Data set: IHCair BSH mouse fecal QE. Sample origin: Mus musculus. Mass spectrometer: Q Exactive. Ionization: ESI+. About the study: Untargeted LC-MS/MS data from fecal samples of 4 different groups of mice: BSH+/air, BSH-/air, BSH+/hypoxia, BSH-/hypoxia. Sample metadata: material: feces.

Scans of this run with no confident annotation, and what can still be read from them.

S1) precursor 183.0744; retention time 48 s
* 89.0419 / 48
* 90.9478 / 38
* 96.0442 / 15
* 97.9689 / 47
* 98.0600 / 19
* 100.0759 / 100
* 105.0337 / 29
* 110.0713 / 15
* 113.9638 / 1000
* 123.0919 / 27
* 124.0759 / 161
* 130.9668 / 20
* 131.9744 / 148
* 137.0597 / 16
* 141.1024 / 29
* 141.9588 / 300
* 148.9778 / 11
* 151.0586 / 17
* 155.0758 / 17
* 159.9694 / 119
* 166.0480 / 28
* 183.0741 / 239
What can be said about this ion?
Low-mass fragments fit 100.0759 C5H10NO+.

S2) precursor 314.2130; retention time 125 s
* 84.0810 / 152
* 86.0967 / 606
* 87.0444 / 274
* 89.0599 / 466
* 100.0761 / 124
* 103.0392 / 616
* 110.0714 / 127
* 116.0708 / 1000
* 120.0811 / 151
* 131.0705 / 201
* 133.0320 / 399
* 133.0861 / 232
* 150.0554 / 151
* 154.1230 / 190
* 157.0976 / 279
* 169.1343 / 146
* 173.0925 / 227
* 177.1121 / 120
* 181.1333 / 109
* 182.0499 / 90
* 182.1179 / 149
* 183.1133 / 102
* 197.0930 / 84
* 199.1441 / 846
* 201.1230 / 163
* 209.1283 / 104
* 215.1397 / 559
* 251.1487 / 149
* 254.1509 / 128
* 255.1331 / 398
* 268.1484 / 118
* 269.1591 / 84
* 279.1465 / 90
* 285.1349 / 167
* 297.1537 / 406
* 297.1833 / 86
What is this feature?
Low-mass fragments fit 154.1230 C9H16NO+, 120.0811 C8H10N+, 116.0708 C5H10NO2+, 110.0714 C5H8N3+, 103.0392 C4H7O3+, 100.0761 C5H10NO+, 89.0599 C4H9O2+, 87.0444 C4H7O2+, 86.0967 C5H12N+, 84.0810 C5H10N+. Commonly read as 120.0811 (phenylalanine immonium), 89.0599 (polyethylene glycol unit), 86.0967 (leucine or isoleucine immonium), though other structures fit.

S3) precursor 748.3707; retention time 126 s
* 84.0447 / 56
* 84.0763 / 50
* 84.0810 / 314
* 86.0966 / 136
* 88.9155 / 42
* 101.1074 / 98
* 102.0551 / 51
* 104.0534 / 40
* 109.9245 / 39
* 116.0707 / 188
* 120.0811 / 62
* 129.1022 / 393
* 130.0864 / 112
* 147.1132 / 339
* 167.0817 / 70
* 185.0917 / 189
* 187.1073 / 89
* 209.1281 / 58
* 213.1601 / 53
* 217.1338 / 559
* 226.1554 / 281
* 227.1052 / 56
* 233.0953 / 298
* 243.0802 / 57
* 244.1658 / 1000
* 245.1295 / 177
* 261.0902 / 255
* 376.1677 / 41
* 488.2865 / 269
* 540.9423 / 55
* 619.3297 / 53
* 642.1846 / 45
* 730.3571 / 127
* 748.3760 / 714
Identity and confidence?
Low-mass fragments fit 167.0817 C8H11N2O2+, 147.1132 C6H15N2O2+, 130.0864 C6H12NO2+, 129.1022 C6H13N2O+, 120.0811 C8H10N+, 116.0707 C5H10NO2+, 102.0551 C4H8NO2+, 101.1074 C5H13N2+, 86.0966 C5H12N+, 84.0810 C5H10N+, 84.0447 C4H6NO+. Commonly read as 84.0810 (lysine or pipecolate immonium), though other structures fit. Formula candidates: C43H50N5O7+ 0.16.
